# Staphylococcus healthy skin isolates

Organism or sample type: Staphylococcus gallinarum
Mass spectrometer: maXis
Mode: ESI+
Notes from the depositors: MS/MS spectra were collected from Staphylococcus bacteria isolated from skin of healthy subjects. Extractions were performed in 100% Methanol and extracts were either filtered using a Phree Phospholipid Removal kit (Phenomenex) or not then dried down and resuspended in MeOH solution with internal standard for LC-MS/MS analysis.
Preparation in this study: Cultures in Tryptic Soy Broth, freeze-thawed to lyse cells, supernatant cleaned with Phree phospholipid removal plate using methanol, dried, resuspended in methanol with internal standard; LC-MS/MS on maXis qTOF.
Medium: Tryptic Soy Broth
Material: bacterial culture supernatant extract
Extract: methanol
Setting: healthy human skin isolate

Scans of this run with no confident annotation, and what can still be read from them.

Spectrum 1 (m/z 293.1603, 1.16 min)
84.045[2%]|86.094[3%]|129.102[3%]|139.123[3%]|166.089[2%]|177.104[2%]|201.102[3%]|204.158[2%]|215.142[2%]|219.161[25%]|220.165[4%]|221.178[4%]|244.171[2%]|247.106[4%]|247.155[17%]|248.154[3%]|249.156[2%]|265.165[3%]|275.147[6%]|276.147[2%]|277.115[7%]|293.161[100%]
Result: Ion formula probably C14H21N4O3+.
Peaks: 293.161 precursor; 275.147 C14H19N4O2+ (loss of H2O); 265.165 C13H21N4O2+ (loss of CO); 247.155 C13H19N4O+ (loss of CH2O2); 247.106 C13H15N2O3+ (loss of CH6N2); 221.178 C12H21N4+ (loss of C2O3); 219.161 C12H19N4+ (loss of C2H2O3); 201.102 C12H13N2O+ (loss of C2H8N2O2); 139.123 C8H15N2+; 129.102 C6H13N2O+; 84.045 C4H6NO+

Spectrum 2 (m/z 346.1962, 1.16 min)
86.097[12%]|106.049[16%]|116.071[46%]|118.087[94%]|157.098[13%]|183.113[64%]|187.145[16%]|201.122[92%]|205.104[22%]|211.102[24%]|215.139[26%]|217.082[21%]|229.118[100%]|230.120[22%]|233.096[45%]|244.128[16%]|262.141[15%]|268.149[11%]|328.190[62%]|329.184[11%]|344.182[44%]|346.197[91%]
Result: Tentatively Glu-Val-Val, CC(C)C(NC(=O)C(NC(=O)C(N)CCC(=O)O)C(C)C)C(=O)O or a related isomer (C15H27N3O6, [M+H]+).
Peaks: 346.197 precursor; 328.190 C15H26N3O5+ (loss of H2O); 268.149 C9H22N3O6+ (loss of C6H6); 244.128 C10H18N3O4+; 229.118 C10H17N2O4+; 217.082 C8H13N2O5+; 215.139 C10H19N2O3+; 201.122 C9H17N2O3+; 187.145 C9H19N2O2+; 183.113 C9H15N2O2+; 157.098 C7H13N2O2+; 118.087 C5H12NO2+; 116.071 C5H10NO2+; 106.049 C3H8NO3+; 86.097 C5H12N+
Chance of each structure for C15H27N3O6 [M+H]+: Glu-Val-Val, CC(C)C(NC(=O)C(NC(=O)C(N)CCC(=O)O)C(C)C)C(=O)O: 36%; none of these: 64%

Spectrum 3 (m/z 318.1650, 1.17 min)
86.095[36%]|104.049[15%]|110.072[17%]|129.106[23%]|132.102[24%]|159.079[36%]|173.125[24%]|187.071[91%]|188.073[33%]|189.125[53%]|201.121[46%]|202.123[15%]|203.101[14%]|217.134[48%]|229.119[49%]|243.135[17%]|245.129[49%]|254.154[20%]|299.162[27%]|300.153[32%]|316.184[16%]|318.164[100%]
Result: Ion formula probably C13H24N3O6+. A better scan would help confirm this.
Peaks: 318.164 precursor; 300.153 C13H22N3O5+ (loss of H2O); 243.135 C11H19N2O4+ (loss of C2H5NO2); 229.119 C10H17N2O4+ (loss of C3H7NO2); 203.101 C8H15N2O4+; 187.071 C7H11N2O4+; 159.079 C11H11O+; 132.102 C6H14NO2+; 104.049 C7H6N+; 86.095 C5H12N+
Chance of each structure for C13H23N3O6 [M+H]+: Glu-Gly-Ile, CCC(C)C(NC(=O)CNC(=O)C(N)CCC(=O)O)C(=O)O: 12%; Glu-Gly-Leu, CC(C)CC(NC(=O)CNC(=O)C(N)CCC(=O)O)C(=O)O: 4%; none of these: 84%

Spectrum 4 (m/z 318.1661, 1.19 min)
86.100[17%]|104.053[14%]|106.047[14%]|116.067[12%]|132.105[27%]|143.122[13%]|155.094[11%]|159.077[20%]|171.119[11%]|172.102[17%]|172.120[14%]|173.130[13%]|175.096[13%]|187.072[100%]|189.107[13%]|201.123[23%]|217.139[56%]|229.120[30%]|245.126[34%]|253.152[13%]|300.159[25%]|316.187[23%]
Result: Ion formula probably C13H24N3O6+. A better scan would help confirm this.
Peaks: 201.123 C9H17N2O3+; 187.072 C7H11N2O4+; 175.096 C8H15O4+; 173.130 C8H17N2O2+; 159.077 C6H11N2O3+
Chance of each structure for C13H23N3O6 [M+H]+: Glu-Gly-Ile, CCC(C)C(NC(=O)CNC(=O)C(N)CCC(=O)O)C(=O)O: 12%; Glu-Gly-Leu, CC(C)CC(NC(=O)CNC(=O)C(N)CCC(=O)O)C(=O)O: 4%; none of these: 84%

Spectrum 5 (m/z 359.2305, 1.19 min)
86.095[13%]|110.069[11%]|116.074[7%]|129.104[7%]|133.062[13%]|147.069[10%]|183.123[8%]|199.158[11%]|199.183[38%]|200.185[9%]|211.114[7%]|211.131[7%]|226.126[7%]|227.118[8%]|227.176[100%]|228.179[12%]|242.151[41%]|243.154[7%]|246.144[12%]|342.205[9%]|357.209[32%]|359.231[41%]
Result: Ion formula probably C16H31N4O5+. This spectrum alone may not be enough to confirm it.
Peaks: 359.231 precursor; 342.205 C16H28N3O5+ (loss of NH3); 246.144 C10H20N3O4+; 242.151 C11H20N3O3+; 227.176 C12H23N2O2+; 227.118 C14H15N2O+; 183.123 C8H15N4O+; 133.062 C4H9N2O3+; 129.104 C6H13N2O+; 110.069 C5H8N3+; 86.095 C5H12N+

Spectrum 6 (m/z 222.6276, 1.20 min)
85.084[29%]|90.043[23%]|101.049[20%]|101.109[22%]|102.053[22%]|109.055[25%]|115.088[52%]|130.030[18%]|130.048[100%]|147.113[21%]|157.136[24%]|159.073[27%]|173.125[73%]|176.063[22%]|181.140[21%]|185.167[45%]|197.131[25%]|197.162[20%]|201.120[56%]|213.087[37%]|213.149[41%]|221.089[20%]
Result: No annotation.

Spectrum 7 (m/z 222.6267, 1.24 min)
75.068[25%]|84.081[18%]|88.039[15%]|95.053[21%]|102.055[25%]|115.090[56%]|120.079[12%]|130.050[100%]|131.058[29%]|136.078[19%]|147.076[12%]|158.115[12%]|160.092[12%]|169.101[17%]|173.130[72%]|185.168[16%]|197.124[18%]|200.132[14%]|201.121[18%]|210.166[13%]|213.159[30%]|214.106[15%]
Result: Not annotated.

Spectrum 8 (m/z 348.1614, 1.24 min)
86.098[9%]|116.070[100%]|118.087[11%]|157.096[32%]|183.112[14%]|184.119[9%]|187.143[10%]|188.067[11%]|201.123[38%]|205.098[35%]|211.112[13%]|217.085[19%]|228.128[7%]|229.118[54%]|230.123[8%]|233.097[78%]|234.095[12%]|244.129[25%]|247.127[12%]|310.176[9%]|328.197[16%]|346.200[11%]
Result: Ion C14H26N3O5S+, likely [M+H]+ of C14H25N3O5S; structure open. A better scan would help confirm this.
Peaks: 247.127 C10H19N2O5+; 244.129 C10H18N3O4+; 234.095 C13H16NOS+; 233.097 C9H17N2O3S+; 229.118 C10H17N2O4+; 217.085 C13H13O3+; 211.112 C7H19N2O3S+; 201.123 C9H17N2O3+; 188.067 C6H10N3O4+; 187.143 C9H19N2O2+; 183.112 C9H15N2O2+; 157.096 C7H13N2O2+; 118.087 C5H12NO2+; 116.070 C5H10NO2+; 86.098 C5H12N+
Chance of each structure for C14H25N3O5S [M+H]+: Thr-Met-Pro, CSCCC(NC(=O)C(N)C(C)O)C(=O)N1CCCC1C(=O)O: 31%; none of these: 69%

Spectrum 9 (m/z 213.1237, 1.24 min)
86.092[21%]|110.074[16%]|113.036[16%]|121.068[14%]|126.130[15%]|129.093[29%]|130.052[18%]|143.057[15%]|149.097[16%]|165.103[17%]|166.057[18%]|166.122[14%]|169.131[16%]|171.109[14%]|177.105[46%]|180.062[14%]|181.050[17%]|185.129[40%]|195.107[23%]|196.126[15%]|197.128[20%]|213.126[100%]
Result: Neutral losses: CO to 185.129. Low-mass fragments fit 129.093 C7H13O2+.

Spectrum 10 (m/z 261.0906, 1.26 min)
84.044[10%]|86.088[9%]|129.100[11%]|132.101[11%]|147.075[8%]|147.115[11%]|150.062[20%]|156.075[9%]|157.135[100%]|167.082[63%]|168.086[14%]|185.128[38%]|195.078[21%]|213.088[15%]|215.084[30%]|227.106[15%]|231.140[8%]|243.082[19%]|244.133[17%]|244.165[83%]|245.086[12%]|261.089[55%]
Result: Ion formula probably C10H17N2O4S+. A better scan would help confirm this.

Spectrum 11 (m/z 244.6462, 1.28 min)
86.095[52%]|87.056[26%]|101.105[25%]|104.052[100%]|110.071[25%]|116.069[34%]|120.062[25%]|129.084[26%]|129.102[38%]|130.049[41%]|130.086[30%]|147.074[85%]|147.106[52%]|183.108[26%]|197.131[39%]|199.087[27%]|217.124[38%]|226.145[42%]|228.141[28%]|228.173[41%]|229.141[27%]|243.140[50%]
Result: No annotation.

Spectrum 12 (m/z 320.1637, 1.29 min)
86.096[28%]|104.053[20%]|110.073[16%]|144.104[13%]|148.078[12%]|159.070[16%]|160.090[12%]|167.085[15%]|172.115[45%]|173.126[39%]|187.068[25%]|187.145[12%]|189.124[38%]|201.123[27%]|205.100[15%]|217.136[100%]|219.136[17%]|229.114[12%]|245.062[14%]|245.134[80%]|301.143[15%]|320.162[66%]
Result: Ion C13H26N3O4S+, likely [M+H]+ of C13H25N3O4S; structure open. Likely class: Carboxylic acids and derivatives. A better scan would help confirm this.
Peaks: 320.162 precursor; 245.134 C11H21N2O2S+ (loss of C2H5NO2); 205.100 C8H17N2O2S+; 201.123 C9H17N2O3+; 189.124 C8H17N2O3+; 187.145 C9H19N2O2+; 172.115 C9H18NS+; 160.090 C6H14N3S+; 148.078 C6H14NOS+; 104.053 C4H10NS+; 86.096 C5H12N+
Chance of each structure for C13H25N3O4S [M+H]+: Met-Leu-Gly, CSCCC(N)C(=O)NC(CC(C)C)C(=O)NCC(=O)O: 9%; Met-Ile-Gly, CCC(C)C(NC(=O)C(N)CCSC)C(=O)NCC(=O)O: 9%; none of these: 82%

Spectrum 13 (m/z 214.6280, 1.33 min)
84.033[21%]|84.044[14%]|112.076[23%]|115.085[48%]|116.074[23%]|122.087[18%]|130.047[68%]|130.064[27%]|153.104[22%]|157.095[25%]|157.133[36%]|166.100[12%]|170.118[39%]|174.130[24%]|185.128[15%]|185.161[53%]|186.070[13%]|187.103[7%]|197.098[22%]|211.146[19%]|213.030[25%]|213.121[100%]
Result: Unassigned.

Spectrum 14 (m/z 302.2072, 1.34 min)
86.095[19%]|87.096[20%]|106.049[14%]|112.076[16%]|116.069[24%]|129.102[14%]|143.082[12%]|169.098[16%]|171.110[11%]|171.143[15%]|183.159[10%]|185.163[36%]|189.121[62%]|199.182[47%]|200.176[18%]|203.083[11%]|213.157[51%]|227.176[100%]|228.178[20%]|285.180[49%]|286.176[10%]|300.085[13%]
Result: Neutral losses: NH3 to 285.180, C2H5NO2 to 227.176. Low-mass fragments fit 116.069 C5H10NO2+, 106.049 C3H8NO3+, 86.095 C5H12N+. Commonly read as 86.095 (leucine or isoleucine immonium), though other structures fit.

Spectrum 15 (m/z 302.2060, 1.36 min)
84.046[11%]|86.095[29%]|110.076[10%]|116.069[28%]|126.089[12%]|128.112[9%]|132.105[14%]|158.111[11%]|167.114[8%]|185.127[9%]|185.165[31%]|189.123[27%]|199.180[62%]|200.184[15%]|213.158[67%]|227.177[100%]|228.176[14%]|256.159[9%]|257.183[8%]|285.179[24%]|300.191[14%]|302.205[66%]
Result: Ion formula probably C14H28N3O4+.
Peaks: 302.205 precursor; 285.179 C14H25N2O4+ (loss of NH3); 257.183 C13H25N2O3+ (loss of CH3NO); 227.177 C12H23N2O2+ (loss of C2H5NO2); 213.158 C11H21N2O2+ (loss of C3H7NO2); 199.180 C11H23N2O+; 189.123 C8H17N2O3+; 185.165 C10H21N2O+; 185.127 C9H17N2O2+; 116.069 C5H10NO2+; 86.095 C5H12N+; 84.046 C4H6NO+
Chance of each structure for C14H27N3O4 [M+H]+: CCCCC(NC(=O)C(N)CC(C)C)C(=O)NCC(=O)O: 7%; Leu-Ile-Gly, CCC(C)C(NC(=O)C(N)CC(C)C)C(=O)NCC(=O)O: 5%; Ile-Leu-Gly, CCC(C)C(N)C(=O)NC(CC(C)C)C(=O)NCC(=O)O: 4%; none of these: 84%

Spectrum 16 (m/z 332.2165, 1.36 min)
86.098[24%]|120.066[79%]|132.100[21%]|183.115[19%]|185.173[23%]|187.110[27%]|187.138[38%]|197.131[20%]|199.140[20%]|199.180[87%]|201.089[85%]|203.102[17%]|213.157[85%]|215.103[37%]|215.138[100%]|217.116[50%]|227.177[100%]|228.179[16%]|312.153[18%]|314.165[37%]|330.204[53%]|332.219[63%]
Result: Formula candidates: C15H30N3O5+, score 0.27.

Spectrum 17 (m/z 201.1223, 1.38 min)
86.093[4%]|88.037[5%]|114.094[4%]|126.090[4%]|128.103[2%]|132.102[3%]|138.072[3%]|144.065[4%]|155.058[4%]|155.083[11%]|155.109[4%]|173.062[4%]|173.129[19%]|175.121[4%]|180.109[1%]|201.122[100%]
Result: Ion C9H17N2O3+, likely [M+H]+ of C9H16N2O3; structure open. Likely class: Carboxylic acids and derivatives. A better scan would help confirm this.
Peaks: 201.122 precursor; 173.129 C8H17N2O2+ (loss of CO); 155.083 C7H11N2O2+ (loss of C2H6O); 144.065 C6H10NO3+ (loss of C3H7N); 132.102 C6H14NO2+ (loss of C3H3NO); 126.090 C7H12NO+ (loss of C2H5NO2)
Chance of each structure for C9H16N2O3 [M+H]+: CC(C)CC1N=C(O)C(CO)N=C1O: 29%; Cyclo-(Ile-Ser), CCC(C)C1NC(=O)C(CO)NC1=O: 14%; 1,3-diethyl-6-(hydroxymethyl)piperazine-2,5-dione, CCC1NC(=O)C(CO)N(CC)C1=O: 5%; none of these: 52%

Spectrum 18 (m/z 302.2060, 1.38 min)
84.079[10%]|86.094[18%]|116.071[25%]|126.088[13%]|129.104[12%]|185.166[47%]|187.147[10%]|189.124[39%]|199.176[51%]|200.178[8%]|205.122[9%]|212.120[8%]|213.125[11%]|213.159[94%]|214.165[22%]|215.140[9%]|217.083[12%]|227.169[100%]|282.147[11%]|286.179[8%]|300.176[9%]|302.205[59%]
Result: Low-mass fragments fit 116.071 C5H10NO2+, 84.079 C5H10N+.

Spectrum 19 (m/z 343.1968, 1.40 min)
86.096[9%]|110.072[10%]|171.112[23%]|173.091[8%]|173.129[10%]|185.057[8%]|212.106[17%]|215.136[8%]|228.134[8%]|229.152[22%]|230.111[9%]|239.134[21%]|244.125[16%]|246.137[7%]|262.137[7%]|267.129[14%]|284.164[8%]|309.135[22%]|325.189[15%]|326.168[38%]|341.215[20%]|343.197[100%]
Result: Ion formula probably C15H27N4O5+. A better scan would help confirm this.
Peaks: 343.197 precursor; 326.168 C15H24N3O5+ (loss of NH3); 325.189 C15H25N4O4+ (loss of H2O); 262.137 C10H20N3O5+ (loss of C5H7N); 239.134 C7H19N4O5+; 230.111 C9H16N3O4+; 229.152 C11H21N2O3+; 228.134 C10H18N3O3+; 212.106 C14H14NO+; 185.057 C7H9N2O4+; 173.129 C8H17N2O2+; 173.091 C7H13N2O3+; 171.112 C8H15N2O2+; 110.072 C5H8N3+; 86.096 C5H12N+

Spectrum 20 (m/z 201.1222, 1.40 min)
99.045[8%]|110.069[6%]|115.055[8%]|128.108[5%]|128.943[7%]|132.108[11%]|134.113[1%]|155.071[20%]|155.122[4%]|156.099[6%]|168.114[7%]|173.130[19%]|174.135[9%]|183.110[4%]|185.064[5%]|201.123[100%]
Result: Ion formula probably C9H17N2O3+. A better scan would help confirm this.

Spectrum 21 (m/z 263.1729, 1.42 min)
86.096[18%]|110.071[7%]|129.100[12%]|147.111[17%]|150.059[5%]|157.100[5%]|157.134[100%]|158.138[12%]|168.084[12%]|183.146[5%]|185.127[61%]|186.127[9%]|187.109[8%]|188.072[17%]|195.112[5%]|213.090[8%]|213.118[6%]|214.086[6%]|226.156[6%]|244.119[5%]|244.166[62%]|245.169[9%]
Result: Neutral losses: C6H6 to 185.127. Low-mass fragments fit 147.111 C6H15N2O2+, 86.096 C5H12N+. Commonly read as 86.096 (leucine or isoleucine immonium), though other structures fit.

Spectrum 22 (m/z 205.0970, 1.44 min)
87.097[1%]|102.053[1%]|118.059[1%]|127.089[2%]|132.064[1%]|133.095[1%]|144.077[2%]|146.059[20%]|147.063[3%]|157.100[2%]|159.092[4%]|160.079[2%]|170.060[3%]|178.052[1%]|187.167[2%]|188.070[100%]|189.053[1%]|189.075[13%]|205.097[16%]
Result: Likely Tryptophan, NC(Cc1c[nH]c2ccccc12)C(=O)O (C11H12N2O2, [M+H]+). A better scan would help confirm this.
Peaks: 205.097 precursor; 188.070 C11H10NO2+ (loss of NH3); 146.059 C9H8NO+ (loss of C2H5NO)
Chance of each structure for C11H12N2O2 [M+H]+: Tryptophan, NC(Cc1c[nH]c2ccccc12)C(=O)O: 71%; none of these: 29%
